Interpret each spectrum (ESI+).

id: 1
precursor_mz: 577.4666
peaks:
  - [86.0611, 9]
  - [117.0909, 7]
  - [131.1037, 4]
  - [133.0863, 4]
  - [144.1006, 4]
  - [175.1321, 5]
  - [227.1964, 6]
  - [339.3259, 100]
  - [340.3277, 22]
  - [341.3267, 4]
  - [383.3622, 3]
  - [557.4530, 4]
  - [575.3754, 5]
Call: Best ion formula, uncertain: C32H65O8+. A better scan would help confirm this. tR 518 s.
Annotated peaks: m/z 339.3259 C22H43O2+; m/z 175.1321 C9H19O3+; m/z 117.0909 C6H13O2+

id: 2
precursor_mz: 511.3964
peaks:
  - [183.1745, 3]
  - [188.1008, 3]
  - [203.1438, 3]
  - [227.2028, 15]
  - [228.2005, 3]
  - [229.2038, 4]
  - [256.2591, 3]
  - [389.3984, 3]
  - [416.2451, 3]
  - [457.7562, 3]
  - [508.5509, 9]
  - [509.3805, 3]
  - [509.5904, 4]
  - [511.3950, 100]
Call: Best ion formula, uncertain: C28H56NaO6+. A better scan would help confirm this. tR 520 s.

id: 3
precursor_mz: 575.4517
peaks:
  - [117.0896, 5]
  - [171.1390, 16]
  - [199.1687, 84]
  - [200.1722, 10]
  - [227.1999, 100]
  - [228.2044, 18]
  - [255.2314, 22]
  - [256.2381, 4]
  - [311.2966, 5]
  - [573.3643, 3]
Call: Likely CCCCCCCCCCCC(=O)OCCOCCOCCOCCOCCOC(=O)CCCCCCCCC or a close isomer (C32H62O8, [M+H]+). Class: Glycerolipids. tR 520 s.
Chance of each structure for C32H62O8 [M+H]+: 0.70 CCCCCCCCCCCC(=O)OCCOCCOCCOCCOCCOC(=O)CCCCCCCCC; 0.30 not listed
Annotated peaks: m/z 255.2314 C16H31O2+; m/z 227.1999 C14H27O2+; m/z 199.1687 C12H23O2+

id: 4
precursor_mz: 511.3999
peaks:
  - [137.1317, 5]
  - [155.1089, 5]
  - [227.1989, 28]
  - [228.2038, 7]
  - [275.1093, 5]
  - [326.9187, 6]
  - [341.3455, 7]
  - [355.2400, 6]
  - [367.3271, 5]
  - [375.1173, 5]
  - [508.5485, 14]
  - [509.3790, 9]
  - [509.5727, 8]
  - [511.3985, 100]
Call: Best ion formula, uncertain: C28H56NaO6+. A better scan would help confirm this. tR 521 s.

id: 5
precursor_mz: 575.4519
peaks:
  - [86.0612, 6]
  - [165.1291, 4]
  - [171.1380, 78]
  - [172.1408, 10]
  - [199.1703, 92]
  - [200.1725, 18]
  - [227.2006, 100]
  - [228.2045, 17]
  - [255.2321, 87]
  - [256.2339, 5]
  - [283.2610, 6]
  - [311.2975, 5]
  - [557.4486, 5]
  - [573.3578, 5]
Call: Best ion formula, uncertain: C32H63O8+. A better scan would help confirm this. tR 521 s.
Annotated peaks: m/z 283.2610 C18H35O2+; m/z 255.2321 C16H31O2+; m/z 227.2006 C14H27O2+; m/z 171.1380 C10H19O2+

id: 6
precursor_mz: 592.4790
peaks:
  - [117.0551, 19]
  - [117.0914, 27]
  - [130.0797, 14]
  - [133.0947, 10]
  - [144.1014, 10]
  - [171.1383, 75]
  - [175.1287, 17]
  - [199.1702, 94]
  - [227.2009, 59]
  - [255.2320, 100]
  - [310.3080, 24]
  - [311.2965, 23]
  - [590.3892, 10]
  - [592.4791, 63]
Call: Best ion formula, uncertain: C32H66NO8+. This ion alone may not settle the call. tR 521 s.
Annotated peaks: m/z 592.4791 C32H66NO8+ precursor; m/z 310.3080 C20H40NO+; m/z 255.2320 C16H31O2+; m/z 227.2009 C14H27O2+; m/z 171.1383 C10H19O2+; m/z 117.0914 C6H13O2+; m/z 117.0551 C5H9O3+

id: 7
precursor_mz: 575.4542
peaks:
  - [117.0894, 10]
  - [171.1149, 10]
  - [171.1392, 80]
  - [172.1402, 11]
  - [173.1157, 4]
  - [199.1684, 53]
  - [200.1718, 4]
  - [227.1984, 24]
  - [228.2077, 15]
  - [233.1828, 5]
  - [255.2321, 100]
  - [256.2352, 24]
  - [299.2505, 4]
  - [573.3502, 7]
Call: Best ion formula, uncertain: C32H63O8+. A better scan would help confirm this. tR 522 s.
Annotated peaks: m/z 255.2321 C16H31O2+; m/z 199.1684 C12H23O2+

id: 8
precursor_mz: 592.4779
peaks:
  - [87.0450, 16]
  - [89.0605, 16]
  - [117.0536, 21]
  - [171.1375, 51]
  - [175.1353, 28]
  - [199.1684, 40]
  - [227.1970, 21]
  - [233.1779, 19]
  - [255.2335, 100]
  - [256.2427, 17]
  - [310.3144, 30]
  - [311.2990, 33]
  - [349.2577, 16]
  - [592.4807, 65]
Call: Best ion formula, uncertain: C32H66NO8+. A better scan would help confirm this. tR 522 s.

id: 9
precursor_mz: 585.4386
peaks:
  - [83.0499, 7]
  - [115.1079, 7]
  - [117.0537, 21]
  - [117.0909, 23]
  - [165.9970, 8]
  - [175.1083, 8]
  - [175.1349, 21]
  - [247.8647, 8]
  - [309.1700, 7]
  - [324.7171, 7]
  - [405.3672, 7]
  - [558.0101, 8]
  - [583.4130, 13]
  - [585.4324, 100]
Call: Low-mass fragments fit 117.0537 C5H9O3+, 83.0499 C5H7O+. tR 523 s.

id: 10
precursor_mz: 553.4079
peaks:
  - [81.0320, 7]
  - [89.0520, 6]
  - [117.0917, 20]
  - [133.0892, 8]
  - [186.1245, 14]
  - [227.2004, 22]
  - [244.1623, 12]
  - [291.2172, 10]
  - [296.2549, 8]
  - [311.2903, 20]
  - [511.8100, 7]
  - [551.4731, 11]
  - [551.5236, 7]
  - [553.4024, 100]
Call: Best ion formula, uncertain: C30H58NaO7+. A better scan would help confirm this. tR 523 s.

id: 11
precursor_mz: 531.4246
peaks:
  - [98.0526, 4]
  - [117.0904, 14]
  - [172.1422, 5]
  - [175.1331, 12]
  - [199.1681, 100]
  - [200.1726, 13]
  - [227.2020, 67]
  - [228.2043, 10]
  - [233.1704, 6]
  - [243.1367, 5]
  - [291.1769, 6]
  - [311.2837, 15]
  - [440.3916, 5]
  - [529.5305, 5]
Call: Best ion formula, uncertain: C30H59O7+. A better scan would help confirm this. tR 524 s.
Annotated peaks: m/z 243.1367 C16H19O2+; m/z 199.1681 C12H23O2+; m/z 175.1331 C9H19O3+; m/z 117.0904 C6H13O2+

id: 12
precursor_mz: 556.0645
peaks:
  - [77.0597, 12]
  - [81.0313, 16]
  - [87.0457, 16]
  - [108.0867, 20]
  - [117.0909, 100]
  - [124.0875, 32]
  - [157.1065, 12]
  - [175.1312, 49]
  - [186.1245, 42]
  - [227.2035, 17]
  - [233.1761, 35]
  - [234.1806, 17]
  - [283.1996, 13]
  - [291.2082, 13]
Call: Low-mass fragments fit 77.0597 C3H9O2+. tR 529 s.

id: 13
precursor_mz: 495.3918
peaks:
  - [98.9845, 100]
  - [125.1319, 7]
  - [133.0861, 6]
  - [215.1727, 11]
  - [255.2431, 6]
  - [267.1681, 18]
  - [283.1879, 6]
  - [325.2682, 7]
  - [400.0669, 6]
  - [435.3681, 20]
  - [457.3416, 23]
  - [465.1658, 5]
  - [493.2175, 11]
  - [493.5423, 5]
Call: Losses from the precursor: C2H4O2 to 435.3681. Low-mass fragments fit 125.1319 C9H17+. tR 529 s.

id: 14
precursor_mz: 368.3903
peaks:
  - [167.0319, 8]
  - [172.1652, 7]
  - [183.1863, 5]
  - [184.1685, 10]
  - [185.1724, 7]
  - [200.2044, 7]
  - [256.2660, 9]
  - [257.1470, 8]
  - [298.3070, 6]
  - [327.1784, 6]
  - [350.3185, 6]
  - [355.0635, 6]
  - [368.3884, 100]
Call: Best ion formula, uncertain: C24H50NO+. A better scan would help confirm this. tR 531 s.

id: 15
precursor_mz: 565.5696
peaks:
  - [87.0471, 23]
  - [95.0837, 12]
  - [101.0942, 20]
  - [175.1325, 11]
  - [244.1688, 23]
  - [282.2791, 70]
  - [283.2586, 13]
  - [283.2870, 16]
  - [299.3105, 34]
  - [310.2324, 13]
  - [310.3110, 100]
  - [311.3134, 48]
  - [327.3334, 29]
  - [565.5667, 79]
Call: Composition C36H73N2O2+; not identified further. A better scan would help confirm this. tR 531 s.

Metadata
Sample origin: Homo sapiens
MS platform: maXis impact HD
Preparation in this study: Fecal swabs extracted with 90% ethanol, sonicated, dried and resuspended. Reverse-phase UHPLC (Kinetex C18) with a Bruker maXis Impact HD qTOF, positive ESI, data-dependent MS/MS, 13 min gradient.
Extract: 90% ethanol-water
Material: stool (fecal swab)
Method: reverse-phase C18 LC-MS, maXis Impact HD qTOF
Study: American Gut Phase 1 - Metabolomics
